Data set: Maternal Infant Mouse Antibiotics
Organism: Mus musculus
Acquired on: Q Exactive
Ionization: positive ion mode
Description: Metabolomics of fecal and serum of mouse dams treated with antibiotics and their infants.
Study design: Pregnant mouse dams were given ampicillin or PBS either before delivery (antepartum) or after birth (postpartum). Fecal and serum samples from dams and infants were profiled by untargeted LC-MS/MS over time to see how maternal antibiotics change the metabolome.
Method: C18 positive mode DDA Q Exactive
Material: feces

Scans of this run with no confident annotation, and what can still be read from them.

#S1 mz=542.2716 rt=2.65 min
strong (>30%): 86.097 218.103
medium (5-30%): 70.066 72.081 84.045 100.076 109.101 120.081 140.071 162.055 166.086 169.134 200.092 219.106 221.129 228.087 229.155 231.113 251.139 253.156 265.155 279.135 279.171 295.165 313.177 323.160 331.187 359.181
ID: Ion C25H40N3O10+, likely [M+H]+ of C25H39N3O10; structure open. A better scan would help confirm this. (p = 0.88).
Assigned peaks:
  m/z 70.066 C4H8N+
  m/z 72.081 C4H10N+
  m/z 84.045 C4H6NO+
  m/z 86.097 C5H12N+
  m/z 100.076 C5H10NO+
  m/z 109.101 C8H13+
  m/z 120.081 C8H10N+
  m/z 140.071 C7H10NO2+
  m/z 162.055 C9H8NO2+
  m/z 166.086 C9H12NO2+
  m/z 169.134 C9H17N2O+
  m/z 200.092 C9H14NO4+
  m/z 218.103 C9H16NO5+
  m/z 221.129 C12H17N2O2+
  m/z 228.087 C10H14NO5+
  m/z 229.155 C11H21N2O3+
  m/z 231.113 C13H15N2O2+
  m/z 251.139 C13H19N2O3+
  m/z 253.156 C13H21N2O3+
  m/z 265.155 C14H21N2O3+
  m/z 279.135 C14H19N2O4+
  m/z 279.171 C15H23N2O3+
  m/z 295.165 C15H23N2O4+
  m/z 313.177 C15H25N2O5+
  m/z 323.160 C16H23N2O5+
  m/z 331.187 C15H27N2O6+
  m/z 359.181 C16H27N2O7+
Chance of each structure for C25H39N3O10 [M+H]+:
  CC(C)CC(NC(=O)C(NCC(=O)C(O)C(O)C(O)CO)C(C)O)C(=O)NC(Cc1ccccc1)C(=O)O (in silico), p=10%
  CCC(C)C(NC(=O)C(NCC(=O)C(O)C(O)C(O)CO)C(C)O)C(=O)NC(Cc1ccccc1)C(=O)O (in silico), p=3%
  other, p=87%

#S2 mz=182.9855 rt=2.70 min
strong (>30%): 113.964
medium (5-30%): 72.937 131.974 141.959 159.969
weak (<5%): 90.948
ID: Reads as inorganic or metal-containing ion. (p = 0.80)

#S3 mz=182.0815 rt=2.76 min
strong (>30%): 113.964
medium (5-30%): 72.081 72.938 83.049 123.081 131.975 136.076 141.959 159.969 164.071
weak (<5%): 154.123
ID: Tentative composition C9H12NO3+. Some main peaks are unassigned, so the spectrum may be mixed.

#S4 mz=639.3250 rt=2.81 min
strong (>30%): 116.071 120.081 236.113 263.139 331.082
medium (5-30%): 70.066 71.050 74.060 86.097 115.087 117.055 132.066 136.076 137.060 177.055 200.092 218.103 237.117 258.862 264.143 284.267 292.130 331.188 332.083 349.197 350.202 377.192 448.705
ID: Ion C30H47N4O11+, likely [M+H]+ of C30H46N4O11; structure open. (p = 0.90).
Assigned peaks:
  m/z 70.066 C4H8N+
  m/z 71.050 C4H7O+
  m/z 74.060 C3H8NO+
  m/z 86.097 C5H12N+
  m/z 115.087 C5H11N2O+
  m/z 116.071 C5H10NO2+
  m/z 117.055 C5H9O3+
  m/z 120.081 C8H10N+
  m/z 132.066 C5H10NO3+
  m/z 136.076 C8H10NO+
  m/z 137.060 C8H9O2+
  m/z 177.055 C10H9O3+
  m/z 200.092 C9H14NO4+
  m/z 218.103 C9H16NO5+
  m/z 236.113 C9H18NO6+
  m/z 263.139 C14H19N2O3+
  m/z 292.130 C14H18N3O4+
  m/z 331.082 C17H15O7+
  m/z 349.197 C15H29N2O7+
  m/z 377.192 C16H29N2O8+
Chance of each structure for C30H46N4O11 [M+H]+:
  CCC(C)C(NC(=O)C(NCC(=O)C(O)C(O)C(O)CO)C(C)O)C(=O)NC(Cc1ccccc1)C(=O)N1CCCC1C(=O)O (in silico), p=9%
  CC(C)CC(NC(=O)C(NCC(=O)C(O)C(O)C(O)CO)C(C)O)C(=O)NC(Cc1ccccc1)C(=O)N1CCCC1C(=O)O (in silico), p=7%
  other, p=84%

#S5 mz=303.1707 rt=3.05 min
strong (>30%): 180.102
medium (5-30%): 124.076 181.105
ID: Tentative composition C17H23N2O3+. (p = 0.53).
Assigned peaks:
  m/z 124.076 C7H10NO+
  m/z 180.102 C10H14NO2+

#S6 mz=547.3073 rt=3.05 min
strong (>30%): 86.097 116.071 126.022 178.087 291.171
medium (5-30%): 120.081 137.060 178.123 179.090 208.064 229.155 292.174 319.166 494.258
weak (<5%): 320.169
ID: Fragments with one fitting formula: 137.060 C8H9O2+, 120.081 C8H10N+, 116.071 C5H10NO2+, 86.097 C5H12N+. No confident formula. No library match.

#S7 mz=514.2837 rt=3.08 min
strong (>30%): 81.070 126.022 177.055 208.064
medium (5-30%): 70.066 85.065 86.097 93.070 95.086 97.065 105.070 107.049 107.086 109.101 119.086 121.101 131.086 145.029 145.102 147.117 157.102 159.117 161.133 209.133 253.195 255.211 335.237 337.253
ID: Tentatively CC(C=CC(=O)NCCS(=O)(=O)O)C1CCC2C3C(O)C(O)C4CC(O)CCC4(C)C3CCC12C or a related isomer (C26H43NO7S, [M+H]+). (p = 0.56).
Assigned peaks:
  m/z 70.066 C4H8N+
  m/z 81.070 C6H9+
  m/z 85.065 C5H9O+
  m/z 86.097 C5H12N+
  m/z 93.070 C7H9+
  m/z 95.086 C7H11+
  m/z 97.065 C6H9O+
  m/z 105.070 C8H9+
  m/z 107.049 C7H7O+
  m/z 107.086 C8H11+
  m/z 109.101 C8H13+
  m/z 119.086 C9H11+
  m/z 121.101 C9H13+
  m/z 126.022 C2H8NO3S+
  m/z 131.086 C10H11+
  m/z 145.029 C9H5O2+
  m/z 145.102 C11H13+
  m/z 147.117 C11H15+
  m/z 157.102 C12H13+
  m/z 159.117 C12H15+
  m/z 161.133 C12H17+
  m/z 177.055 C10H9O3+
  m/z 208.064 C7H14NO4S+
  m/z 209.133 C16H17+
  m/z 253.195 C19H25+
  m/z 255.211 C19H27+
  m/z 335.237 C24H31O+
  m/z 337.253 C24H33O+
Chance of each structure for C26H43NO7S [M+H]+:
  CC(C=CC(=O)NCCS(=O)(=O)O)C1CCC2C3C(O)C(O)C4CC(O)CCC4(C)C3CCC12C, p=42%
  other, p=58%

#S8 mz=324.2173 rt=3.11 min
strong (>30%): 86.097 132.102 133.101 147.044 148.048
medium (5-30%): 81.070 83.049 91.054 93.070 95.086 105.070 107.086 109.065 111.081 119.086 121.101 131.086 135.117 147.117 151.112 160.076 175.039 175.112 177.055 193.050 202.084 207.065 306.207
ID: Likely JA-L-Ile, CCC=CCC1C(=O)CCC1CC(=O)NC(C(=O)O)C(C)CC or a close isomer (C18H29NO4, [M+H]+). (p = 0.81).
Assigned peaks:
  m/z 81.070 C6H9+
  m/z 83.049 C5H7O+
  m/z 86.097 C5H12N+
  m/z 91.054 C7H7+
  m/z 93.070 C7H9+
  m/z 95.086 C7H11+
  m/z 105.070 C8H9+
  m/z 107.086 C8H11+
  m/z 109.065 C7H9O+
  m/z 111.081 C7H11O+
  m/z 119.086 C9H11+
  m/z 121.101 C9H13+
  m/z 131.086 C10H11+
  m/z 132.102 C6H14NO2+
  m/z 133.101 C10H13+
  m/z 135.117 C10H15+
  m/z 147.044 C9H7O2+
  m/z 147.117 C11H15+
  m/z 151.112 C10H15O+
  m/z 160.076 C10H10NO+
  m/z 175.039 C10H7O3+
  m/z 175.112 C12H15O+
  m/z 177.055 C10H9O3+
  m/z 306.207 C18H28NO3+
Chance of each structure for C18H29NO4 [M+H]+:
  JA-L-Ile, CCC=CCC1C(=O)CCC1CC(=O)NC(C(=O)O)C(C)CC, p=45%
  CCC=CCC1C(=O)CCC1CC(=O)NC(CC(C)C)C(=O)O, p=35%
  other, p=20%

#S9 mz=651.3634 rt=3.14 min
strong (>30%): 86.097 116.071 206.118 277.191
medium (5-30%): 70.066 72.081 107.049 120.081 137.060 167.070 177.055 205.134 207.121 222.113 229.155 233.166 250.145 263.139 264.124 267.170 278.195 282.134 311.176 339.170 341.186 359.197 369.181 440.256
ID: Tentative composition C32H51N4O10+. A better scan would help confirm this. (p = 0.55).
Assigned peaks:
  m/z 70.066 C4H8N+
  m/z 72.081 C4H10N+
  m/z 86.097 C5H12N+
  m/z 107.049 C7H7O+
  m/z 116.071 C5H10NO2+
  m/z 120.081 C8H10N+
  m/z 137.060 C8H9O2+
  m/z 167.070 C9H11O3+
  m/z 177.055 C10H9O3+
  m/z 205.134 C12H17N2O+
  m/z 206.118 C12H16NO2+
  m/z 222.113 C12H16NO3+
  m/z 229.155 C11H21N2O3+
  m/z 233.166 C14H21N2O+
  m/z 250.145 C14H20NO3+
  m/z 263.139 C14H19N2O3+
  m/z 264.124 C14H18NO4+
  m/z 267.170 C14H23N2O3+
  m/z 277.191 C16H25N2O2+
  m/z 282.134 C14H20NO5+
  m/z 311.176 C19H23N2O2+
  m/z 339.170 C20H23N2O3+
  m/z 341.186 C20H25N2O3+
  m/z 359.197 C20H27N2O4+
  m/z 369.181 C21H25N2O4+
  m/z 440.256 C25H34N3O4+

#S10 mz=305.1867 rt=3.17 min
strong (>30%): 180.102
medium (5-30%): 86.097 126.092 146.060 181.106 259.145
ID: Tentative formulas, best first: C17H25N2O3+, score 0.66. If right, neutral C17H24N2O3, [M+H]+. If C17H25N2O3+: main product ions: 259.145 C15H19N2O2+, 180.102 C10H14NO2+, 146.060 C9H8NO+, 126.092 C7H12NO+, 86.097 C5H12N+. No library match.

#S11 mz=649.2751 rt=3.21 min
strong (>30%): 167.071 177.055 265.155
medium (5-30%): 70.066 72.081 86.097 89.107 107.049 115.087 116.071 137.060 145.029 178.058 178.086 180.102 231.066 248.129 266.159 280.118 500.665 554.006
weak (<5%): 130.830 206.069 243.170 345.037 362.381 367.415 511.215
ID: Ion C35H41N2O10+, likely [M+H]+ of C35H40N2O10; structure open. (p = 0.80).
Assigned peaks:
  m/z 70.066 C4H8N+
  m/z 72.081 C4H10N+
  m/z 86.097 C5H12N+
  m/z 89.107 C4H13N2+
  m/z 107.049 C7H7O+
  m/z 115.087 C5H11N2O+
  m/z 116.071 C5H10NO2+
  m/z 137.060 C8H9O2+
  m/z 145.029 C9H5O2+
  m/z 167.071 C9H11O3+
  m/z 177.055 C10H9O3+
  m/z 178.086 C10H12NO2+
  m/z 180.102 C10H14NO2+
  m/z 231.066 C13H11O4+
  m/z 243.170 C12H23N2O3+
  m/z 248.129 C14H18NO3+
  m/z 265.155 C14H21N2O3+
  m/z 280.118 C14H18NO5+

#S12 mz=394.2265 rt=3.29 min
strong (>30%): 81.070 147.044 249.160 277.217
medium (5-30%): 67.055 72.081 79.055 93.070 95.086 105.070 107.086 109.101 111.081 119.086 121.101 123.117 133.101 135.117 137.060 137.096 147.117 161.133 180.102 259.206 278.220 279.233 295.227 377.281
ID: Ion C18H36NO6S+, likely [M+NH4]+ of C18H32O6S; structure open. A better scan would help confirm this. (p = 0.85).
Assigned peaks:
  m/z 67.055 C5H7+
  m/z 79.055 C6H7+
  m/z 81.070 C6H9+
  m/z 93.070 C7H9+
  m/z 95.086 C7H11+
  m/z 105.070 C8H9+
  m/z 107.086 C8H11+
  m/z 109.101 C8H13+
  m/z 111.081 C7H11O+
  m/z 119.086 C9H11+
  m/z 121.101 C9H13+
  m/z 123.117 C9H15+
  m/z 133.101 C10H13+
  m/z 135.117 C10H15+
  m/z 137.060 C8H9O2+
  m/z 137.096 C9H13O+
  m/z 147.044 C9H7O2+
  m/z 147.117 C11H15+
  m/z 161.133 C12H17+
  m/z 180.102 C10H14NO2+
  m/z 295.227 C18H31O3+

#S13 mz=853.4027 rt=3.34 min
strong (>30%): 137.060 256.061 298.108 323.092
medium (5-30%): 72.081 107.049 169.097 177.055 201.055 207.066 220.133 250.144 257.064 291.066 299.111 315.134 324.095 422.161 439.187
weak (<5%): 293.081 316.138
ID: Fragments with one fitting formula: 169.097 C8H13N2O2+, 137.060 C8H9O2+, 107.049 C7H7O+, 72.081 C4H10N+. No confident formula. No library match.

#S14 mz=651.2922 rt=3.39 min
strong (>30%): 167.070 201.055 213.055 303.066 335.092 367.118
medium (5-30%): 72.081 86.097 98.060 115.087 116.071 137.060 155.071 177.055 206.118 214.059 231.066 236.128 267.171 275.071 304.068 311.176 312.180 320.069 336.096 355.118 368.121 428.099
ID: Tentative composition C35H43N2O10+. (p = 0.76).
Assigned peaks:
  m/z 72.081 C4H10N+
  m/z 86.097 C5H12N+
  m/z 98.060 C5H8NO+
  m/z 115.087 C5H11N2O+
  m/z 116.071 C5H10NO2+
  m/z 137.060 C8H9O2+
  m/z 155.071 C8H11O3+
  m/z 167.070 C9H11O3+
  m/z 177.055 C10H9O3+
  m/z 201.055 C12H9O3+
  m/z 206.118 C12H16NO2+
  m/z 213.055 C13H9O3+
  m/z 231.066 C13H11O4+
  m/z 236.128 C13H18NO3+
  m/z 267.171 C14H23N2O3+
  m/z 275.071 C18H11O3+
  m/z 303.066 C19H11O4+
  m/z 311.176 C19H23N2O2+
  m/z 320.069 C19H12O5+•
  m/z 335.092 C20H15O5+
  m/z 355.118 C20H19O6+
  m/z 367.118 C21H19O6+
  m/z 428.099 C21H18NO9+

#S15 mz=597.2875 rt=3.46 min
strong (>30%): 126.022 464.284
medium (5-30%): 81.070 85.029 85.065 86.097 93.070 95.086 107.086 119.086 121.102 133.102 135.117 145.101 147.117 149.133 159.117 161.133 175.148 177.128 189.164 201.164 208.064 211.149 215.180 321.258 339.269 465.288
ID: Likely Taurochenodeoxycholic acid 3-sulfate, CC(CCC(=O)NCCS(=O)(=O)O)C1CCC2C3C(O)CC4CC(OS(=O)(=O)O)CCC4(C)C3CCC12C or a close isomer (C26H45NO9S2, [M+NH4]+). Likely class: Steroids and steroid derivatives. (p = 0.89).
Assigned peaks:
  m/z 81.070 C6H9+
  m/z 85.029 C4H5O2+
  m/z 85.065 C5H9O+
  m/z 86.097 C5H12N+
  m/z 93.070 C7H9+
  m/z 95.086 C7H11+
  m/z 107.086 C8H11+
  m/z 119.086 C9H11+
  m/z 121.102 C9H13+
  m/z 126.022 C2H8NO3S+
  m/z 133.102 C10H13+
  m/z 135.117 C10H15+
  m/z 145.101 C11H13+
  m/z 147.117 C11H15+
  m/z 149.133 C11H17+
  m/z 159.117 C12H15+
  m/z 161.133 C12H17+
  m/z 175.148 C13H19+
  m/z 177.128 C12H17O+
  m/z 189.164 C14H21+
  m/z 201.164 C15H21+
  m/z 208.064 C7H14NO4S+
  m/z 211.149 C16H19+
  m/z 215.180 C16H23+
  m/z 339.269 C24H35O+
Chance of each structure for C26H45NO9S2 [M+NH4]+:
  Taurochenodeoxycholic acid 3-sulfate, CC(CCC(=O)NCCS(=O)(=O)O)C1CCC2C3C(O)CC4CC(OS(=O)(=O)O)CCC4(C)C3CCC12C, p=38%
  Taurochenodeoxycholic acid 7-sulfate, CC(CCC(=O)NCCS(=O)(=O)O)C1CCC2C3C(OS(=O)(=O)O)CC4CC(O)CCC4(C)C3CCC12C, p=12%
  taurodeoxycholic acid 3-sulfate, CC(CCC(=O)NCCS(=O)(=O)O)C1CCC2C3CCC4CC(OS(=O)(=O)O)CCC4(C)C3CC(O)C12C, p=9%
  other, p=41%
